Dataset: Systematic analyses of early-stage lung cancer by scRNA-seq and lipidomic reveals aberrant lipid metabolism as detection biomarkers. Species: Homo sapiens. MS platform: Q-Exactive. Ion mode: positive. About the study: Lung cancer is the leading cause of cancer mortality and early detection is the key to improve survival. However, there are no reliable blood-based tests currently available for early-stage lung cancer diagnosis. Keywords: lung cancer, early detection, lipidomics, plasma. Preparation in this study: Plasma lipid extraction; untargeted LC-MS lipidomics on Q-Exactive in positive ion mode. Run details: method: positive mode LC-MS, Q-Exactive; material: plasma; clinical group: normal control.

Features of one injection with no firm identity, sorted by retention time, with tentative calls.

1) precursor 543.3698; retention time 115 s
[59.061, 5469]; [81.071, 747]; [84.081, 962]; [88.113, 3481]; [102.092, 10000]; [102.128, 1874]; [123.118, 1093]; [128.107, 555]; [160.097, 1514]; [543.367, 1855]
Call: Small ions: 123.118 C9H15+, 102.128 C6H16N+, 88.113 C5H14N+, 84.081 C5H10N+, 81.071 C6H9+, 59.061 C2H7N2+.

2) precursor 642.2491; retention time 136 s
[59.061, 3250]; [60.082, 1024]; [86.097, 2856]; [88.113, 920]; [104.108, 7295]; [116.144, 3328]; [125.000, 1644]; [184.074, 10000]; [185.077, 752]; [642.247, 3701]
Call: Small ions: 116.144 C7H18N+, 104.108 C5H14NO+, 88.113 C5H14N+, 86.097 C5H12N+, 60.082 C3H10N+, 59.061 C2H7N2+.

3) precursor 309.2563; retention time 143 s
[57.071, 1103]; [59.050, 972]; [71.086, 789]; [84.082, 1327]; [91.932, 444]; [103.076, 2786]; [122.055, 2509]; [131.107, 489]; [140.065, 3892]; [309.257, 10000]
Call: Small ions: 84.082 C5H10N+, 71.086 C5H11+, 59.050 C3H7O+, 57.071 C4H9+.

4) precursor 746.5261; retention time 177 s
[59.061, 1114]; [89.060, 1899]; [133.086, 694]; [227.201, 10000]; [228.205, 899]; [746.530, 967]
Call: [M+NH4]+ of C36H72O14; probably CCCCCCCCCCCC(=O)OCCOCCOCCOCCOCCOCCOCCOCCOCCOCCOCCOCCO or a near isomer. Class: Fatty Acyls.
Assigned peaks: 746.530: C36H76NO14+ precursor; 227.201: C14H27O2+; 133.086: C6H13O3+; 89.060: C4H9O2+
Structure candidates for C36H72O14 [M+NH4]+, most likely first: CCCCCCCCCCCC(=O)OCCOCCOCCOCCOCCOCCOCCOCCOCCOCCOCCOCCO 70%; something else 30%

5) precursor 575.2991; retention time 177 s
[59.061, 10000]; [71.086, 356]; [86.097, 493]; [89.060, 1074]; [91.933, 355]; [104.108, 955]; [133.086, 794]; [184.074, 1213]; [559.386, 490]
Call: Small ions: 104.108 C5H14NO+, 89.060 C4H9O2+, 59.061 C2H7N2+.

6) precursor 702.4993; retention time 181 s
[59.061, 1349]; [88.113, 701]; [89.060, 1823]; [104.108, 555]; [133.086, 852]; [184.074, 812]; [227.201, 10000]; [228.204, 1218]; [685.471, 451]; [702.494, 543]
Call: [M+NH4]+ of C34H68O13; probably CCCCCCCCCCCC(=O)OCCOCCOCCOCCOCCOCCOCCOCCOCCOCCOCCO or a near isomer.
Assigned peaks: 227.201: C14H27O2+; 133.086: C6H13O3+; 89.060: C4H9O2+
Structure candidates for C34H68O13 [M+NH4]+, most likely first: CCCCCCCCCCCC(=O)OCCOCCOCCOCCOCCOCCOCCOCCOCCOCCOCCO 73%; something else 27%

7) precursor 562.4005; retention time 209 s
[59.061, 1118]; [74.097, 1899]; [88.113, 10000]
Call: Small ions: 88.113 C5H14N+, 74.097 C4H12N+, 59.061 C2H7N2+.

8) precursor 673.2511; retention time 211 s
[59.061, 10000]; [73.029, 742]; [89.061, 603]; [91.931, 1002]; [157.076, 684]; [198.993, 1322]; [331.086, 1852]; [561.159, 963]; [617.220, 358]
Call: Small ions: 89.061 C4H9O2+, 73.029 C3H5O2+, 59.061 C2H7N2+.

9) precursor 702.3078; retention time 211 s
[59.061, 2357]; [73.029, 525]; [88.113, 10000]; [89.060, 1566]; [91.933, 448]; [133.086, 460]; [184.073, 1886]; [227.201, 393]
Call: Small ions: 89.060 C4H9O2+, 88.113 C5H14N+, 73.029 C3H5O2+, 59.061 C2H7N2+.

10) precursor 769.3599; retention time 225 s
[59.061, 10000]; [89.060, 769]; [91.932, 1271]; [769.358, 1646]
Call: Small ions: 89.060 C4H9O2+, 59.061 C2H7N2+.

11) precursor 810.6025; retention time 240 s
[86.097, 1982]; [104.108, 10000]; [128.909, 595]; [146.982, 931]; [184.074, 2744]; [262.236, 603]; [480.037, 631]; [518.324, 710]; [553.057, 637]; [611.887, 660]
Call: Likely the lipid PC 38:4 (C46H84NO8P, [M+H]+). A better scan would help confirm this.
Assigned peaks: 518.324: C26H49NO7P+; 104.108: C5H14NO+; 86.097: C5H12N+

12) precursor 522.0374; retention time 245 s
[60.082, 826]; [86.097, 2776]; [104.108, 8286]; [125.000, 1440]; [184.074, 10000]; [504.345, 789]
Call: Small ions: 104.108 C5H14NO+, 86.097 C5H12N+, 60.082 C3H10N+.

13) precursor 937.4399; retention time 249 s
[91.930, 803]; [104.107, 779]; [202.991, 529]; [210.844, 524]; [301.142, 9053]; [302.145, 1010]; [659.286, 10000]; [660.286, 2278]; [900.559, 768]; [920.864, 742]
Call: Small ions: 104.107 C5H14NO+.

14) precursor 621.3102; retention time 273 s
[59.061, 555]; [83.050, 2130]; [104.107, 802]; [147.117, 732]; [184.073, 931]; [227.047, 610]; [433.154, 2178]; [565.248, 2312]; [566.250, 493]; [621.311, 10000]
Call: Precursor loses C4H8 to 565.248. Small ions: 104.107 C5H14NO+, 59.061 C2H7N2+.

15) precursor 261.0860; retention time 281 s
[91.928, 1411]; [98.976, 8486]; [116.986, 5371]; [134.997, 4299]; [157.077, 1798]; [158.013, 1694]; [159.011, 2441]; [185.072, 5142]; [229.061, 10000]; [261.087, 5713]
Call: Reads as calcium adduct ion (CaC7H20NO5Na+).

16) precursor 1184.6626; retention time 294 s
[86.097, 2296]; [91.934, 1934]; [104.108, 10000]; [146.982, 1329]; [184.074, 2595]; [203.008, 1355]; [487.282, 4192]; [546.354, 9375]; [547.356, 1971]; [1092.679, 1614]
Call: Small ions: 104.108 C5H14NO+, 86.097 C5H12N+.

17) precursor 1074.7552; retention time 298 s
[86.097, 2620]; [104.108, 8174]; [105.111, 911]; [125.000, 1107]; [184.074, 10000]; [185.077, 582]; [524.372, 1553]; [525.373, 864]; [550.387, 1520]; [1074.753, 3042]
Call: Small ions: 104.108 C5H14NO+, 86.097 C5H12N+.

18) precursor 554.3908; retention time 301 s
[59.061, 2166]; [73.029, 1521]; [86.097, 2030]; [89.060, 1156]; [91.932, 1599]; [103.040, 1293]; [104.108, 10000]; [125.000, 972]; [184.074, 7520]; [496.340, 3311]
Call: Ion formula probably C26H57N3O7P+.
Assigned peaks: 496.340: C24H51NO7P+; 104.108: C5H14NO+; 103.040: C4H7O3+; 86.097: C5H12N+; 73.029: C3H5O2+; 59.061: C2H7N2+

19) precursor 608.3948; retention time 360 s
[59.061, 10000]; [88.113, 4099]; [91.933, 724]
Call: Small ions: 88.113 C5H14N+, 59.061 C2H7N2+.

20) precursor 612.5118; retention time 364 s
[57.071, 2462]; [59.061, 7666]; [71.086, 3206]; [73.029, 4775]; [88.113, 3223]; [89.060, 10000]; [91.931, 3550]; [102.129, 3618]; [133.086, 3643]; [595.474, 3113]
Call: Small ions: 102.129 C6H16N+, 89.060 C4H9O2+, 88.113 C5H14N+, 73.029 C3H5O2+, 71.086 C5H11+, 59.061 C2H7N2+, 57.071 C4H9+.

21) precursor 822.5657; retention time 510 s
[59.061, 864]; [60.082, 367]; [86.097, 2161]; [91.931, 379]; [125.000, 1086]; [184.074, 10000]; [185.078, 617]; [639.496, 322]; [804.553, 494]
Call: Ion C46H81NO9P+, likely [M+H]+ of C46H80NO9P; structure open. Class: Glycerophospholipids.
Assigned peaks: 804.553: C46H79NO8P+; 125.000: C2H6O4P+; 86.097: C5H12N+

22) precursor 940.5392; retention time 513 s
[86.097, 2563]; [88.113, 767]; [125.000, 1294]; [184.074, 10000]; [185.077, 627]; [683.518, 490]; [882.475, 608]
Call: Small ions: 88.113 C5H14N+, 86.097 C5H12N+.

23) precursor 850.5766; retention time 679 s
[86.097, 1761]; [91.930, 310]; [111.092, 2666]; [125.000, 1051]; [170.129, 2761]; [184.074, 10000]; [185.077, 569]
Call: Small ions: 111.092 C6H11N2+, 86.097 C5H12N+.

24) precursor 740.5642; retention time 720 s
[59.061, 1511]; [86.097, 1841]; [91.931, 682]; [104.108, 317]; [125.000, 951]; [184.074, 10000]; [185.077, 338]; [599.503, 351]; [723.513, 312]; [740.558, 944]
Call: Likely the lipid PC O-34:4 (C42H78NO7P, [M+H]+).
Assigned peaks: 740.558: C42H79NO7P+ precursor; 125.000: C2H6O4P+; 86.097: C5H12N+

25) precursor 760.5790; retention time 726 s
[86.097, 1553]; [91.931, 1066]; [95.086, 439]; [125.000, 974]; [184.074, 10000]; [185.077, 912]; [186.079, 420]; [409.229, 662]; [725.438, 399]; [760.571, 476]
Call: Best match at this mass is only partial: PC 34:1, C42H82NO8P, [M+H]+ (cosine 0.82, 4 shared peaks). Small ions: 86.097 C5H12N+.

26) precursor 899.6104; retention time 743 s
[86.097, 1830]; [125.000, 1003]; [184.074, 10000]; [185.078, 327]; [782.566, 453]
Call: Ion formula probably C48H88N2O11P+. Another ion of the same compound would help confirm this.
Assigned peaks: 782.566: C47H76NO8+; 86.097: C5H12N+

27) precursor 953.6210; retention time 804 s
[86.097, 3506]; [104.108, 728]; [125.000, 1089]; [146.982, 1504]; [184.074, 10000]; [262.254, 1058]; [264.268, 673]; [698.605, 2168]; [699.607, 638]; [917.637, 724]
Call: Small ions: 104.108 C5H14NO+, 86.097 C5H12N+.

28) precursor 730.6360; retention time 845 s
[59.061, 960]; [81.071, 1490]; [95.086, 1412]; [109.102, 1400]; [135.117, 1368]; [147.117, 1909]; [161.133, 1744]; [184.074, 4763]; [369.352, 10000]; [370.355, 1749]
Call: Small ions: 147.117 C11H15+, 135.117 C10H15+, 109.102 C8H13+, 95.086 C7H11+, 81.071 C6H9+, 59.061 C2H7N2+.

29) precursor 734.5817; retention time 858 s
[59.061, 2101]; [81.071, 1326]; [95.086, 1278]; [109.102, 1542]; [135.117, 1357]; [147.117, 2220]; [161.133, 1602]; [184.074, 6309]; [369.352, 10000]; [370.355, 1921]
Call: Small ions: 135.117 C10H15+, 109.102 C8H13+, 95.086 C7H11+, 81.071 C6H9+, 59.061 C2H7N2+.

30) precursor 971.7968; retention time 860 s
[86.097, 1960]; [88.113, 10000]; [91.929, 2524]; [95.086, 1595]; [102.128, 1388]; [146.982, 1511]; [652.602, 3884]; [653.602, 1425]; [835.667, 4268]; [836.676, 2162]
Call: Small ions: 102.128 C6H16N+, 95.086 C7H11+, 88.113 C5H14N+, 86.097 C5H12N+.

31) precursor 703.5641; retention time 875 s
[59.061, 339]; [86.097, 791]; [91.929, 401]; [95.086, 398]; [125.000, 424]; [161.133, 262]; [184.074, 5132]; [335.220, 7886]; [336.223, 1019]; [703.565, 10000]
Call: Small ions: 95.086 C7H11+, 86.097 C5H12N+.

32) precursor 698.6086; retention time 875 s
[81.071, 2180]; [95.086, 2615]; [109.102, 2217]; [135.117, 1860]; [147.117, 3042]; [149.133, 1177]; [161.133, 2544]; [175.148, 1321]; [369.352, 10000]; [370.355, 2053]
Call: Ion C45H80NO4+, likely [M+NH4]+ of C45H76O4; structure open.
Assigned peaks: 369.352: C27H45+; 175.148: C13H19+; 161.133: C12H17+; 149.133: C11H17+; 147.117: C11H15+; 135.117: C10H15+; 109.102: C8H13+; 95.086: C7H11+; 81.071: C6H9+

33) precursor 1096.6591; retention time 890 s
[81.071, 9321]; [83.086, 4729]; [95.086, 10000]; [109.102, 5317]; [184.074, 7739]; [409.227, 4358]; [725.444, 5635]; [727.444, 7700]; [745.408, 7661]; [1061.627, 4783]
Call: Precursor loses H2O + NH3 to 1061.627. Small ions: 109.102 C8H13+, 95.086 C7H11+, 83.086 C6H11+, 81.071 C6H9+.

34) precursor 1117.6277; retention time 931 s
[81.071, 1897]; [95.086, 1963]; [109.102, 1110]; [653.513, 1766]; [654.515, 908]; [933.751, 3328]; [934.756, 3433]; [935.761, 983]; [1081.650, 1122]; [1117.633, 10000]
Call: Small ions: 109.102 C8H13+, 95.086 C7H11+, 81.071 C6H9+.
